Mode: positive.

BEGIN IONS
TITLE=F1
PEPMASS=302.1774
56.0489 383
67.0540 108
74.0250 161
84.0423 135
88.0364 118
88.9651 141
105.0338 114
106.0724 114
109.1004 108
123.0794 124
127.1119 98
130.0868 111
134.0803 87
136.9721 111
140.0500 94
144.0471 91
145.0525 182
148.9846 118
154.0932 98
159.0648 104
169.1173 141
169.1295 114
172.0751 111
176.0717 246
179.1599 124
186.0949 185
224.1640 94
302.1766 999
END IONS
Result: Fragments with one fitting formula: 130.0868 C6H12NO2+, 127.1119 C8H15O+, 67.0540 C5H7+, 56.0489 C3H6N+. Retention 733 s.

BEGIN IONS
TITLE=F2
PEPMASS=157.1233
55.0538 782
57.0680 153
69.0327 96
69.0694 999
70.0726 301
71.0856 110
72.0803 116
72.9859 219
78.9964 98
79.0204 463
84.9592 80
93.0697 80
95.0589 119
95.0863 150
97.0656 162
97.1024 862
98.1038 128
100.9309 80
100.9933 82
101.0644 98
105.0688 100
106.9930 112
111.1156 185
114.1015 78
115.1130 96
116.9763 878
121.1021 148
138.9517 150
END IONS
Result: Precursor loses 2 H2O to 121.1021, C2H4O2 to 97.1024. Fragments with one fitting formula: 97.0656 C6H9O+, 95.0863 C7H11+, 71.0856 C5H11+, 69.0694 C5H9+, 55.0538 C4H7+. Retention 735 s.

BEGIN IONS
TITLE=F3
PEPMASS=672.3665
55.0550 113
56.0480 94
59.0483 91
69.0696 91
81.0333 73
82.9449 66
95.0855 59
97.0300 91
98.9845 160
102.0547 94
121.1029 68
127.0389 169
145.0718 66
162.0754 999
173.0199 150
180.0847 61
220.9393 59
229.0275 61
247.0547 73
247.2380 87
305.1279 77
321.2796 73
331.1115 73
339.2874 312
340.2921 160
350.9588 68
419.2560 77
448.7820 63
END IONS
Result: Fragments with one fitting formula: 102.0547 C4H8NO2+, 95.0855 C7H11+, 69.0696 C5H9+, 55.0550 C4H7+. Retention 953 s.

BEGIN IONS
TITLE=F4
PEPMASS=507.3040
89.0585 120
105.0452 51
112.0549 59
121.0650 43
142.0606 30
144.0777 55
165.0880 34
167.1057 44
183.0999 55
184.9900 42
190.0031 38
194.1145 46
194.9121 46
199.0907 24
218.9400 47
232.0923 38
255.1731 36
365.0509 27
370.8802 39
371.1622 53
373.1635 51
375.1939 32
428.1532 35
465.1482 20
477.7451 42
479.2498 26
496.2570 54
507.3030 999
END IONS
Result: Fragments with one fitting formula: 142.0606 C5H8N3O2+, 121.0650 C8H9O+, 105.0452 C6H5N2+. Retention 1035 s.

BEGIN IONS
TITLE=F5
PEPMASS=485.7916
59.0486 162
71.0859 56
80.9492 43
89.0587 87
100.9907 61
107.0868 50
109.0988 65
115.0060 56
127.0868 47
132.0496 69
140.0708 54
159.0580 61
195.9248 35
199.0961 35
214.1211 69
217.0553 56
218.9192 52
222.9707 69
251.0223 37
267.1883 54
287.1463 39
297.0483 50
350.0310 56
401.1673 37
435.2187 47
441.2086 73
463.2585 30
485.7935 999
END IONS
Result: Fragments with one fitting formula: 140.0708 C7H10NO2+, 127.0868 C6H11N2O+, 71.0859 C5H11+, 59.0486 C3H7O+. Retention 1037 s.

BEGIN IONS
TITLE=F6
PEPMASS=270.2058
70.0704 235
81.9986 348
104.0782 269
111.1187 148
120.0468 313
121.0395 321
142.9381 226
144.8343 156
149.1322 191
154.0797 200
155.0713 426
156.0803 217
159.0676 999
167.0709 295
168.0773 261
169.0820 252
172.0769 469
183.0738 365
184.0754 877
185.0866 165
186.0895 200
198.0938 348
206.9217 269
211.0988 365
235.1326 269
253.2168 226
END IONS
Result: Fragments with one fitting formula: 155.0713 C8H11O3+, 149.1322 C11H17+. Retention 867 s.

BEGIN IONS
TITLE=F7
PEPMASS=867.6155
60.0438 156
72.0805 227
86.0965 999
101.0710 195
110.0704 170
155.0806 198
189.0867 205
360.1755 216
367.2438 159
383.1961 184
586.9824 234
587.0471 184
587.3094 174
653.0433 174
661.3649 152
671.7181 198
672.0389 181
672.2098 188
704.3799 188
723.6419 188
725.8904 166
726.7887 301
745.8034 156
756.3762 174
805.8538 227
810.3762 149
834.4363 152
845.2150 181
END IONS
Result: Fragments with one fitting formula: 101.0710 C4H9N2O+, 86.0965 C5H12N+, 72.0805 C4H10N+, 60.0438 C2H6NO+. Often a marker: 86.0965 (leucine or isoleucine immonium); isomers are possible. Retention 788 s.

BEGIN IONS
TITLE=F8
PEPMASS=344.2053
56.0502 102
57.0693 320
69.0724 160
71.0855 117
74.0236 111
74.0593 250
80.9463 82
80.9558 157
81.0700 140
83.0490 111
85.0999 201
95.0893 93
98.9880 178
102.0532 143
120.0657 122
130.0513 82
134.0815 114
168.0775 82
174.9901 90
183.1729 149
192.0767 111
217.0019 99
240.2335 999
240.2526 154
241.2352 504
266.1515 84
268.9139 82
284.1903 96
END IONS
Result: Fragments with one fitting formula: 134.0815 C5H12NO3+, 120.0657 C4H10NO3+, 81.0700 C6H9+, 74.0593 C3H8NO+, 74.0236 C2H4NO2+, 71.0855 C5H11+, 57.0693 C4H9+, 56.0502 C3H6N+. Retention 811 s.

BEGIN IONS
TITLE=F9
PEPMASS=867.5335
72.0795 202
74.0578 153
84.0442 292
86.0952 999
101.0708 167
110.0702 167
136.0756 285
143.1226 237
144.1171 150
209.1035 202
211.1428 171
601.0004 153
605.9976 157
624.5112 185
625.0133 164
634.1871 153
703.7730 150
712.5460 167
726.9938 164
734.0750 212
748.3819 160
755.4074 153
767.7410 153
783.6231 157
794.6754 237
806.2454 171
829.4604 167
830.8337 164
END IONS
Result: Fragments with one fitting formula: 101.0708 C4H9N2O+, 84.0442 C4H6NO+. Often a marker: 84.0442 (glutamate or glutamine fragment); isomers are possible. Retention 777 s.

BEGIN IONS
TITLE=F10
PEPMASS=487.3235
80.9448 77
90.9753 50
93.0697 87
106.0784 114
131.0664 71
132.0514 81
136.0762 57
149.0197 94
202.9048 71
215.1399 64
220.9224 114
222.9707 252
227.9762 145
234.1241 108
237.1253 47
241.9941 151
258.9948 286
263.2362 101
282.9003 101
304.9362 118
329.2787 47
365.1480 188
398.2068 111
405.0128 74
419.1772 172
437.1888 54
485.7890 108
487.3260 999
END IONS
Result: Fragments with one fitting formula: 136.0762 C8H10NO+, 93.0697 C7H9+. Often a marker: 136.0762 (tyrosine immonium); isomers are possible. Retention 1030 s.

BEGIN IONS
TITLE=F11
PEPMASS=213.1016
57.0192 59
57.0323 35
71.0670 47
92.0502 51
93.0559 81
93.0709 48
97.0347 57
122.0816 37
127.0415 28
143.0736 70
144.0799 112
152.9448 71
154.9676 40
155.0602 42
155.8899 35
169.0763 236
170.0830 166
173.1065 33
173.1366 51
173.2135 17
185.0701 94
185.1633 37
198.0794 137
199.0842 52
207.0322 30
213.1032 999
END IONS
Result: Likely formula C13H12N2O ([M+H]+, ion C13H13N2O+). Retention 850 s.

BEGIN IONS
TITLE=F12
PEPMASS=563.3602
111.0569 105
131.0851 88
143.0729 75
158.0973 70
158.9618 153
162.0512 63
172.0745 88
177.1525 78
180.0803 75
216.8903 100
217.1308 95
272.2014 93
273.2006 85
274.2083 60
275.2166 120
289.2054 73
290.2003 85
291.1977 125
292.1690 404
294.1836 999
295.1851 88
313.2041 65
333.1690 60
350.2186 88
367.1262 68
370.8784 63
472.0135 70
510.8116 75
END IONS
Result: Fragments with one fitting formula: 158.0973 C11H12N+, 131.0851 C10H11+. Retention 897 s.

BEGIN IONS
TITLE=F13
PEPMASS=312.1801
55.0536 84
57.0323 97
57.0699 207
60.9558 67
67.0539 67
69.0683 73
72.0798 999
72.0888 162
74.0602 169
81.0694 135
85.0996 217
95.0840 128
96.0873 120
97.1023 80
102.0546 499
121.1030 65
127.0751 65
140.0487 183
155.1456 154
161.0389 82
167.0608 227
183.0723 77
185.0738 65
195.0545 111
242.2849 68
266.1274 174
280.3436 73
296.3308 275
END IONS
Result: Ion formula probably C16H26NO5+. Retention 822 s.

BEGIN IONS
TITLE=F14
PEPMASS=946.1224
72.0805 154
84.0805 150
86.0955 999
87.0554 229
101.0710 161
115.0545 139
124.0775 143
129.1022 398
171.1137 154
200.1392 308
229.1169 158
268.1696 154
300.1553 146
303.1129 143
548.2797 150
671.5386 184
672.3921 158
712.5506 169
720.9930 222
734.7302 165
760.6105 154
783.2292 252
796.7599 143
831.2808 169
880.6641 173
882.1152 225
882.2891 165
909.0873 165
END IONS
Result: Fragments with one fitting formula: 115.0545 C9H7+, 101.0710 C4H9N2O+, 87.0554 C3H7N2O+, 84.0805 C5H10N+, 72.0805 C4H10N+. Often a marker: 84.0805 (lysine or pipecolate immonium); isomers are possible. Retention 783 s.

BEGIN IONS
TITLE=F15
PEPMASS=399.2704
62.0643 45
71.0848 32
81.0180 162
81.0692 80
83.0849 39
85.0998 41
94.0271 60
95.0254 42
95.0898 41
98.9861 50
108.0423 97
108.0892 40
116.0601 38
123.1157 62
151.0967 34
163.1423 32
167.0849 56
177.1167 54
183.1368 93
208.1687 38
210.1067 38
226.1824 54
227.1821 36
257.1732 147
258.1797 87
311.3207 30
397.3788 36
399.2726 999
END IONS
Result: Fragments with one fitting formula: 83.0849 C6H11+, 81.0692 C6H9+. Retention 1027 s.

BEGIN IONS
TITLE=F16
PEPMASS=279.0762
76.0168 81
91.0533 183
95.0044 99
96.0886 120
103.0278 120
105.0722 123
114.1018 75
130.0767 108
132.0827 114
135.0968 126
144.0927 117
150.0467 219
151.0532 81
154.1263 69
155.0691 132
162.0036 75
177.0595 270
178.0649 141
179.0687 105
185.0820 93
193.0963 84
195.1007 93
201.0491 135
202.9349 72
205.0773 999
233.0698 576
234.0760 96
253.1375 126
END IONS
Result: Ion formula probably C16H11N2O3+. Retention 719 s.

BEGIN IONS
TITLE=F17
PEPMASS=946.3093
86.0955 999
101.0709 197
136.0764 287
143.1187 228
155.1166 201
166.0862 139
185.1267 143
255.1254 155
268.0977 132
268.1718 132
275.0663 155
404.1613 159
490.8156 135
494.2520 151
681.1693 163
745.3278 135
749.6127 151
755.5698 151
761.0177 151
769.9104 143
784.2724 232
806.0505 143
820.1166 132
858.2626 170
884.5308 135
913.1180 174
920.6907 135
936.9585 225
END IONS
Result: Fragments with one fitting formula: 143.1187 C7H15N2O+, 136.0764 C8H10NO+, 101.0709 C4H9N2O+. Often a marker: 136.0764 (tyrosine immonium); isomers are possible. Retention 778 s.

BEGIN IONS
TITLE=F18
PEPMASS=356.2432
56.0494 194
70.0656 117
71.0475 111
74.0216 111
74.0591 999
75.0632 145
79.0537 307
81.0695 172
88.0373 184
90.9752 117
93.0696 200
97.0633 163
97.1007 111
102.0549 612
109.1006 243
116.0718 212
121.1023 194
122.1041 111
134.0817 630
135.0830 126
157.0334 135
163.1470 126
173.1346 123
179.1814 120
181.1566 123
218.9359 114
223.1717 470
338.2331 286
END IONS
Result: Composition C19H34NO5+; not identified further. Retention 893 s.

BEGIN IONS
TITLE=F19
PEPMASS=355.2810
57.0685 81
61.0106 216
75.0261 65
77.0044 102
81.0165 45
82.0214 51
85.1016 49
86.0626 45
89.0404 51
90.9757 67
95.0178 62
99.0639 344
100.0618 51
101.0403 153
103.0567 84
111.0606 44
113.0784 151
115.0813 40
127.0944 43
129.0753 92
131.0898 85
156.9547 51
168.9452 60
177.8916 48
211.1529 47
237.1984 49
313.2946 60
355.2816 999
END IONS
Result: Fragments with one fitting formula: 85.1016 C6H13+. Retention 1107 s.

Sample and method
Organism: Pseudomonas aeruginosa
Mass spectrometer: timsTOF Pro
Strain: isolate F2224
Material: bacterial cell pellet
Method: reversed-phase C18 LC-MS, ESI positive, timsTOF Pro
Time: grown to OD600 about 2
Extract: methanol
Medium: LB medium
Study: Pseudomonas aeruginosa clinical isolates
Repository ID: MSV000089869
